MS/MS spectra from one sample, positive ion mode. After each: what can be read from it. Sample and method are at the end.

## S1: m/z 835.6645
**MAIN PEAKS (>10%)** 652.5979, 776.5893 [C44H84NNaO6P+ loss of C3H9N], 835.6625 [C47H93N2NaO6P+ (precursor)]
Result: Probably SM 42:2;O2, C47H93N2O6P, as [M+Na]+. Estimated probability 0.82. It comes off at 470 s.

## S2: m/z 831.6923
**MAIN PEAKS (>10%)** 184.0735 [C5H15NO4P+], 773.6504 [C44H90N2O6P+ loss of C3H6O], 831.6903 [C47H96N2O7P+ (precursor)]
Result: Tentatively the lipid SM 42:1;O3 (C47H95N2O7P, [M+H]+). Another ion of the same compound would help confirm this. Estimated probability 0.60. It comes off at 445 s.

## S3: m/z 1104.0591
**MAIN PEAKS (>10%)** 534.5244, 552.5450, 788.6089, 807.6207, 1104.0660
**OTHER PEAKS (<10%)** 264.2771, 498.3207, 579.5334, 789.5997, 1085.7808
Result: Tentative composition C70H139N2O6+. This scan alone may not settle the call. Much of the strong signal is not assigned to this ion. It comes off at 436 s.

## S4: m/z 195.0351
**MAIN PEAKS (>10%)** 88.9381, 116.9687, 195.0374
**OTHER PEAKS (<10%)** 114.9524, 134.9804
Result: Reads as inorganic or metal-containing ion. Estimated probability 0.80. It comes off at 459 s.

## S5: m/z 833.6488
**MAIN PEAKS (>10%)** 650.5834, 774.5723 [C44H82NNaO6P+ loss of C3H9N], 833.6498 [C47H91N2NaO6P+ (precursor)]
**OTHER PEAKS (<10%)** 775.6209
Result: Tentatively the lipid SM 42:3;O2 (C47H91N2O6P, [M+Na]+). Estimated probability 0.52. It comes off at 441 s.

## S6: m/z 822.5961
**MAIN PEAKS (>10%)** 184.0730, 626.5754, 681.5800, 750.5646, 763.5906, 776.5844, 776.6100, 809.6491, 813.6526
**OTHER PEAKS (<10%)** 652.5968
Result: Tentative composition C47H85NO8P+. It comes off at 458 s.

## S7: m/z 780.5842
**MAIN PEAKS (>10%)** 389.3038 [C25H41O3+], 392.2938, 639.5688 [C43H75O3+], 780.5874 [C45H83NO7P+ (precursor)]
**OTHER PEAKS (<10%)** 307.3035, 512.3122 [C27H47NO6P+]
Result: Tentatively the lipid PE O-40:5 (C45H82NO7P, [M+H]+). Estimated probability 0.52. It comes off at 462 s.

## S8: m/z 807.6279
**MAIN PEAKS (>10%)** 624.5677, 748.5593 [C42H80NNaO6P+ loss of C3H9N], 807.6319 [C45H89N2NaO6P+ (precursor)]
**OTHER PEAKS (<10%)** 184.0728, 652.5340
Result: Probably SM 40:2;O2, C45H89N2O6P, as [M+Na]+. This scan alone may not settle the call. Estimated probability 0.80. It comes off at 440 s.

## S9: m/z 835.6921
**MAIN PEAKS (>10%)** 638.6033 [C44H78O2+•], 652.5950, 656.6163 [C40H82NO5+], 776.5875, 818.6672 [C46H92NO10+ loss of NH3]
**OTHER PEAKS (<10%)** 620.5942
Result: Tentative composition C46H95N2O10+. Another ion of the same compound would help confirm this. Estimated probability 0.57. It comes off at 456 s.

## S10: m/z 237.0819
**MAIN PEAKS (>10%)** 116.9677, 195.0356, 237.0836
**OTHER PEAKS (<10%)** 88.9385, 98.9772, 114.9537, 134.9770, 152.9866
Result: Likely calcium adduct ion: CaC8H21O3S+. Estimated probability 0.93. It comes off at 451 s.

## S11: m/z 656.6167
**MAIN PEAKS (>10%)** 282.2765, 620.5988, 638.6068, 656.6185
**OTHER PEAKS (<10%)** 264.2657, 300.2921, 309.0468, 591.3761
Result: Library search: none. Ranked ion formulas (unconfirmed): C40H82NO5+ (41% of fragment height). The first would be C40H81NO5 as [M+H]+. Assuming C40H82NO5+: main product ions: 638.6068 C40H80NO4+, 620.5988 C40H78NO3+, 300.2921 C18H38NO2+. Precursor loses H2O to 638.6068, 2 H2O to 620.5988. It comes off at 457 s.

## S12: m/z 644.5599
**MAIN PEAKS (>10%)** 293.2270 [C22H29+], 311.2363 [C22H31O+], 385.2726, 609.5232 [C41H69O3+ loss of H2O + NH3], 627.5328 [C41H71O4+ loss of NH3], 644.5594 [C41H74NO4+ (precursor)]
**OTHER PEAKS (<10%)** 201.1654 [C15H21+], 227.1788 [C17H23+], 269.2257 [C20H29+], 329.2464 [C22H33O2+]
Result: Tentative composition C41H74NO4+. It comes off at 480 s.

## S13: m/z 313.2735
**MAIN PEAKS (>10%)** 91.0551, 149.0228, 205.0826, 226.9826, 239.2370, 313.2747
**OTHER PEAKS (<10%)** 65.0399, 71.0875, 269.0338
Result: Tentative composition C19H37O3+. Possibly formed in the source. It comes off at 452 s.

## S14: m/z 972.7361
**MAIN PEAKS (>10%)** 262.2536 [C18H32N+], 612.6057, 630.6163 [C42H80NO2+], 648.6249 [C42H82NO3+], 792.6683 [C48H90NO7+], 810.6708 [C44H92NO11+], 912.6529 [C51H92O13+•], 954.7213 [C54H100NO12+ loss of H2O], 972.7303 [C54H102NO13+ (precursor)]
Result: Tentatively the lipid Hex2Cer 42:2;O2 (C54H101NO13, [M+H]+). Estimated probability 0.56. It comes off at 471 s.

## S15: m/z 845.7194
**MAIN PEAKS (>10%)** 184.0735 [C9H12O4+•], 787.6653 [C46H91O9+ loss of C2H6N2], 845.7137 [C48H97N2O9+ (precursor)]
Result: Probably HexCer 42:1;O3, C48H93NO9, as [M+NH4]+. This scan alone may not settle the call. Estimated probability 0.83. It comes off at 461 s.

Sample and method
Organism or sample type: Mus musculus
Sample: health: diabetic; material: Kidney; genotype: db/db diabetic; method: positive ion mode
Study: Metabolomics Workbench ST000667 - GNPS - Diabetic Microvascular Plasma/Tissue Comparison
